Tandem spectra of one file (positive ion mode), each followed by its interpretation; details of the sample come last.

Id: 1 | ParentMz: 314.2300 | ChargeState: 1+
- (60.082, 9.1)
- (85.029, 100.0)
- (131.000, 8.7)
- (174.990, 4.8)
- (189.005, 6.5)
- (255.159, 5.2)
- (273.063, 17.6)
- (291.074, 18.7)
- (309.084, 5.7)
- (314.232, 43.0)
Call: Ion formula probably C17H32NO4+. Retention 4.7 min.
Annotated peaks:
- 314.232 C17H32NO4+ (precursor)
- 255.159 C14H23O4+
- 85.029 C4H5O2+
- 60.082 C3H10N+

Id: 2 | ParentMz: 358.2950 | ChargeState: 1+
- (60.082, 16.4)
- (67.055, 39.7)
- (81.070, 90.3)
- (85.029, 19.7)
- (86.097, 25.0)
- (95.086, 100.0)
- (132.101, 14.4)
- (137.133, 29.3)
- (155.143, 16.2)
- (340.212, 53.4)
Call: Ion formula C20H40NO4+; adduct and structure open. A better scan would help confirm this. Retention 4.8 min.
Annotated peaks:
- 155.143 C10H19O+
- 137.133 C10H17+
- 95.086 C7H11+
- 85.029 C4H5O2+
- 81.070 C6H9+
- 67.055 C5H7+

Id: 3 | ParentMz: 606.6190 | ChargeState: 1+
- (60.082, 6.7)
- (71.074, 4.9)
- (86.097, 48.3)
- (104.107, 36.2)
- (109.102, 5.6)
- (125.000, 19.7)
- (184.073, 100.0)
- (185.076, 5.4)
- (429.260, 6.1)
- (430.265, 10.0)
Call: Fragments with one fitting formula: 109.102 C8H13+, 104.107 C5H14NO+, 86.097 C5H12N+, 60.082 C3H10N+. Retention 4.8 min.

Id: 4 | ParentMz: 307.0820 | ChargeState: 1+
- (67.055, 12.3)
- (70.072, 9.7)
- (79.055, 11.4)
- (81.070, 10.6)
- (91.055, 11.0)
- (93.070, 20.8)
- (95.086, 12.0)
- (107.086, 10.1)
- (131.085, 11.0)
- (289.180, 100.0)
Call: Fragments with one fitting formula: 107.086 C8H11+, 95.086 C7H11+, 93.070 C7H9+, 91.055 C7H7+, 81.070 C6H9+, 79.055 C6H7+, 67.055 C5H7+. Retention 4.8 min.

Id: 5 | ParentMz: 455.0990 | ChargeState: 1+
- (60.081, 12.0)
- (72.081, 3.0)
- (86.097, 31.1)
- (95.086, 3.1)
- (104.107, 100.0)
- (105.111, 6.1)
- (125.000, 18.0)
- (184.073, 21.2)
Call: Fragments with one fitting formula: 104.107 C5H14NO+, 86.097 C5H12N+, 60.081 C3H10N+. Retention 4.8 min.

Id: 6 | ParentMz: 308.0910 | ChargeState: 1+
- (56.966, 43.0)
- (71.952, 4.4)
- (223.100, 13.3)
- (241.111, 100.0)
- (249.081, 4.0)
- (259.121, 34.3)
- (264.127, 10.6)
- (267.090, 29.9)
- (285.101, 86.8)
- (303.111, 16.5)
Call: Likely metal adduct ion. Retention 4.9 min.

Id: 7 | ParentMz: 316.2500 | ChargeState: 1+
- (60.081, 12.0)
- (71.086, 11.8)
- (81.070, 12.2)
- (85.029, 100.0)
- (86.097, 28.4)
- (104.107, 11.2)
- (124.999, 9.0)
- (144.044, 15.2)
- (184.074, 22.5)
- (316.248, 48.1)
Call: Ion formula probably C17H34NO4+. Retention 5.1 min.
Annotated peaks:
- 316.248 C17H34NO4+ (precursor)
- 104.107 C5H14NO+
- 86.097 C5H12N+
- 85.029 C4H5O2+
- 81.070 C6H9+
- 71.086 C5H11+
- 60.081 C3H10N+

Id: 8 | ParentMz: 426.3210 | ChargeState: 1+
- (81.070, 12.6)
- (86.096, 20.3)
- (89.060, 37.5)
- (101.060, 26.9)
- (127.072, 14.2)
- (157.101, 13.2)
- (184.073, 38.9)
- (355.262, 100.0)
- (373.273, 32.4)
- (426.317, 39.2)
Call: Fragments with one fitting formula: 157.101 C12H13+, 89.060 C4H9O2+, 86.096 C5H12N+, 81.070 C6H9+. Retention 5.1 min.

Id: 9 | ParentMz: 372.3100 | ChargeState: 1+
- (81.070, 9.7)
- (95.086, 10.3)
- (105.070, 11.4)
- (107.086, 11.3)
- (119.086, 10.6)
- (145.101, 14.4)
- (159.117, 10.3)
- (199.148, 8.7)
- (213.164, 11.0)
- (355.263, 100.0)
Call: Ion formula C21H42NO4+; adduct and structure open. A better scan would help confirm this. Much of the strong signal is not assigned to this ion. Retention 5.1 min.

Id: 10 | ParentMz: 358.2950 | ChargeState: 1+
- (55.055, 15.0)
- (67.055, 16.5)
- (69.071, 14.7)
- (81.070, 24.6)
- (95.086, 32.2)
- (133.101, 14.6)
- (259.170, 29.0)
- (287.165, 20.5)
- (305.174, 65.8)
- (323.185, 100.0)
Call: Ion formula probably C20H40NO4+. A better scan would help confirm this. Much of the strong signal is not assigned to this ion. Retention 5.1 min.

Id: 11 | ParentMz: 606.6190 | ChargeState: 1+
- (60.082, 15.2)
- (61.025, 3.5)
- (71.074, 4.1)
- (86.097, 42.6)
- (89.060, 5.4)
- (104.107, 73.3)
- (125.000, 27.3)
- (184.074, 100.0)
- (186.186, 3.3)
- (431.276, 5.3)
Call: Fragments with one fitting formula: 104.107 C5H14NO+, 89.060 C4H9O2+, 86.097 C5H12N+, 60.082 C3H10N+. Retention 5.2 min.

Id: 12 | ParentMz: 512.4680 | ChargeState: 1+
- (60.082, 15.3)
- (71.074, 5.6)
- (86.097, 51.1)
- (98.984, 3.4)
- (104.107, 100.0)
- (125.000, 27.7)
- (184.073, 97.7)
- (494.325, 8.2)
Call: Fragments with one fitting formula: 104.107 C5H14NO+, 86.097 C5H12N+, 60.082 C3H10N+. Retention 5.2 min.

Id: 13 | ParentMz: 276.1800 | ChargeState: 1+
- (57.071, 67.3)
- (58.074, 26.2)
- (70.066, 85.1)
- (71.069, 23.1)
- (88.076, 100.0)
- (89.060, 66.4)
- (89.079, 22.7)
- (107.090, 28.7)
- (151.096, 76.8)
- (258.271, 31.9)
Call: Ion formula C13H26NO5+; adduct and structure open. A better scan would help confirm this. Retention 5.3 min.
Annotated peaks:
- 151.096 C6H15O4+
- 89.060 C4H9O2+
- 88.076 C4H10NO+
- 70.066 C4H8N+
- 57.071 C4H9+

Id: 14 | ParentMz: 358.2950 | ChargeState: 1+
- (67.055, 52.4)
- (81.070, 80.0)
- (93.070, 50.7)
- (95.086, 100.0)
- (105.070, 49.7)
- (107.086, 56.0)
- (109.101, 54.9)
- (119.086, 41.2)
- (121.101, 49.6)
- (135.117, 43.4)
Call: Ion formula probably C20H40NO4+. A better scan would help confirm this. Retention 5.5 min.
Annotated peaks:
- 135.117 C10H15+
- 121.101 C9H13+
- 119.086 C9H11+
- 109.101 C8H13+
- 107.086 C8H11+
- 105.070 C8H9+
- 95.086 C7H11+
- 93.070 C7H9+
- 81.070 C6H9+
- 67.055 C5H7+

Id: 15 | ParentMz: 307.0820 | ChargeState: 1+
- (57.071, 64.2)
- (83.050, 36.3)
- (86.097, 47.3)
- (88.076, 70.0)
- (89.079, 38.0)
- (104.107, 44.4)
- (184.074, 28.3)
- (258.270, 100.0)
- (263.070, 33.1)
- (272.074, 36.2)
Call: Ion formula probably C16H11N4O3+. This spectrum alone may not be enough to confirm it. Retention 5.6 min.

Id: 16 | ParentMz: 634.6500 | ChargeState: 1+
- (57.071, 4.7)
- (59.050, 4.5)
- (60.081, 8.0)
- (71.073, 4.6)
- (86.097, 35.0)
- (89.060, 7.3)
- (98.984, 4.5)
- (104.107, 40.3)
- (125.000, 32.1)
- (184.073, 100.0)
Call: Fragments with one fitting formula: 104.107 C5H14NO+, 89.060 C4H9O2+, 86.097 C5H12N+, 60.081 C3H10N+. Retention 5.6 min.

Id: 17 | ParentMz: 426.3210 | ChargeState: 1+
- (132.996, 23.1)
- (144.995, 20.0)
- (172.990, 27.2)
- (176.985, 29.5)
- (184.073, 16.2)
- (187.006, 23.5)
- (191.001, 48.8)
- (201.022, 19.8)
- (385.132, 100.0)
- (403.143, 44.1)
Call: Ion formula C24H44NO5+; adduct and structure open. A better scan would help confirm this. Much of the strong signal is not assigned to this ion. Retention 5.7 min.

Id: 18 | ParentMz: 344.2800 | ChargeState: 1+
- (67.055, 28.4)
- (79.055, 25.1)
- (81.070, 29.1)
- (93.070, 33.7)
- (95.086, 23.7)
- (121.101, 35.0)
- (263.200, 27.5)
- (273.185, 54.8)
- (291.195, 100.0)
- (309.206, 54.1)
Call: Ion formula C19H38NO4+; adduct and structure open. A better scan would help confirm this. Retention 5.7 min.
Annotated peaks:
- 263.200 C17H27O2+
- 121.101 C9H13+
- 95.086 C7H11+
- 93.070 C7H9+
- 81.070 C6H9+
- 79.055 C6H7+
- 67.055 C5H7+

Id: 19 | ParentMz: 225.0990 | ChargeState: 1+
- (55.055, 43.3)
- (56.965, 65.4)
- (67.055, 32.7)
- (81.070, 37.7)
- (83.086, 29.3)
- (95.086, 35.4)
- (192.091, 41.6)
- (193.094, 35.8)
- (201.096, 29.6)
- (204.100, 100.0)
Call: Fragments with one fitting formula: 95.086 C7H11+, 83.086 C6H11+, 81.070 C6H9+, 67.055 C5H7+, 55.055 C4H7+. Retention 5.7 min.

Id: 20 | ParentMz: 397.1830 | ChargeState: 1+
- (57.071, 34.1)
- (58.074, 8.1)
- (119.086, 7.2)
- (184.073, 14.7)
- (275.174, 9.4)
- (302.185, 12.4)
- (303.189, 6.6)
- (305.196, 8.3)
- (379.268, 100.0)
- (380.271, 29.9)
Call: Ion formula C18H30NaO8+; adduct and structure open. A better scan would help confirm this. Retention 5.9 min.

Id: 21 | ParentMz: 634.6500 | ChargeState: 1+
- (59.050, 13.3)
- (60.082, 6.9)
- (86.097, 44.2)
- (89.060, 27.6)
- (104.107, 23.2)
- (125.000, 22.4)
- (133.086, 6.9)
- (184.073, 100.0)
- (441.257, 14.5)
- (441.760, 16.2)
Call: Fragments with one fitting formula: 104.107 C5H14NO+, 89.060 C4H9O2+, 86.097 C5H12N+, 60.082 C3H10N+, 59.050 C3H7O+. Retention 6.0 min.

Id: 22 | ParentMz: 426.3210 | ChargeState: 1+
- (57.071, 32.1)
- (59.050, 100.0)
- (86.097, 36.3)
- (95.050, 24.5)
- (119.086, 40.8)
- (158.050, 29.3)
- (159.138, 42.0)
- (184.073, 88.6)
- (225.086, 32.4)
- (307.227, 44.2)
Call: Fragments with one fitting formula: 119.086 C9H11+, 86.097 C5H12N+, 59.050 C3H7O+, 57.071 C4H9+. Retention 6.1 min.

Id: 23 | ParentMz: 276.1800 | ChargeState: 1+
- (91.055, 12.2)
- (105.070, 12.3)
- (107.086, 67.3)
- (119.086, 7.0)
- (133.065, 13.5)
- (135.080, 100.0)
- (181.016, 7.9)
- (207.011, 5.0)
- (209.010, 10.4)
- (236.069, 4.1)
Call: Ion formula probably C13H26NO5+. A better scan would help confirm this. Retention 6.1 min.
Annotated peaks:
- 135.080 C9H11O+
- 133.065 C9H9O+
- 119.086 C9H11+
- 107.086 C8H11+
- 105.070 C8H9+
- 91.055 C7H7+

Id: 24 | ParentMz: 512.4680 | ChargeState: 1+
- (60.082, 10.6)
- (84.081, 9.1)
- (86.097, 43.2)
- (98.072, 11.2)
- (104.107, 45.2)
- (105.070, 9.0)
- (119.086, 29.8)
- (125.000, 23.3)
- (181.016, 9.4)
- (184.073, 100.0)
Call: Fragments with one fitting formula: 119.086 C9H11+, 105.070 C8H9+, 104.107 C5H14NO+, 86.097 C5H12N+, 84.081 C5H10N+, 60.082 C3H10N+. Retention 6.1 min.

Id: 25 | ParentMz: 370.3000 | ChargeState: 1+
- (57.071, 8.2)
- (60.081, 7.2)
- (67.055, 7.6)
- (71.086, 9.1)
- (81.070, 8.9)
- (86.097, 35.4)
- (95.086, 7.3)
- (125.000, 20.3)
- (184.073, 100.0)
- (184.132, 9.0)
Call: Fragments with one fitting formula: 95.086 C7H11+, 86.097 C5H12N+, 81.070 C6H9+, 71.086 C5H11+, 67.055 C5H7+, 60.081 C3H10N+, 57.071 C4H9+. Retention 6.1 min.

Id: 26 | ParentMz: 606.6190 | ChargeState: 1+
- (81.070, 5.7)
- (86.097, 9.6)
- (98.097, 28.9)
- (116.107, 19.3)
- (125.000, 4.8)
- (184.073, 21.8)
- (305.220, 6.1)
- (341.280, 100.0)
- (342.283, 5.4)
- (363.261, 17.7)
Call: Fragments with one fitting formula: 98.097 C6H12N+, 86.097 C5H12N+, 81.070 C6H9+. Retention 6.1 min.

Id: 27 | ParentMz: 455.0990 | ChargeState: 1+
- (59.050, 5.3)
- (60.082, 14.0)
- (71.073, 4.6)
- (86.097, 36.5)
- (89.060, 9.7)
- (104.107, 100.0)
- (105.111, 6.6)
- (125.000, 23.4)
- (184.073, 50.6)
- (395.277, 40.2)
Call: Fragments with one fitting formula: 104.107 C5H14NO+, 89.060 C4H9O2+, 86.097 C5H12N+, 60.082 C3H10N+, 59.050 C3H7O+. Retention 6.1 min.

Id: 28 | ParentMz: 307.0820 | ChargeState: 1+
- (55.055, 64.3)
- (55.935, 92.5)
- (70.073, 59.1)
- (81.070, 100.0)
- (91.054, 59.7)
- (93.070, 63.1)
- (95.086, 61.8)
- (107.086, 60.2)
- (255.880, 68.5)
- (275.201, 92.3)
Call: Fragments with one fitting formula: 107.086 C8H11+, 95.086 C7H11+, 93.070 C7H9+, 91.054 C7H7+, 81.070 C6H9+, 55.055 C4H7+. Retention 6.3 min.

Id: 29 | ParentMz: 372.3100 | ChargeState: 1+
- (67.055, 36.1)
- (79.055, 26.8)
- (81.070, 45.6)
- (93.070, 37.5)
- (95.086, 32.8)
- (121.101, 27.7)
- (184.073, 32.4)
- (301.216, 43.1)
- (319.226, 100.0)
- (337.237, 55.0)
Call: Fragments with one fitting formula: 121.101 C9H13+, 95.086 C7H11+, 93.070 C7H9+, 81.070 C6H9+, 79.055 C6H7+, 67.055 C5H7+. Retention 6.3 min.

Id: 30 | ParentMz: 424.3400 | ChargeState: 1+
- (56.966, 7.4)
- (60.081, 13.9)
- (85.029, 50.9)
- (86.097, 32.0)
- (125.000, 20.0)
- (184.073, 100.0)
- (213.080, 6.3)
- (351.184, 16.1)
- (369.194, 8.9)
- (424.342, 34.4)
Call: Fragments with one fitting formula: 86.097 C5H12N+, 85.029 C4H5O2+, 60.081 C3H10N+. Retention 6.5 min.

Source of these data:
Source: Papio
Instrument: Q Exactive
Preparation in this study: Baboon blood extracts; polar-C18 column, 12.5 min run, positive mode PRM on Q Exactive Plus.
Material: blood
Method: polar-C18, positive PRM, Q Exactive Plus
Dataset: Massive UTEP BB Pos PRM 04192019
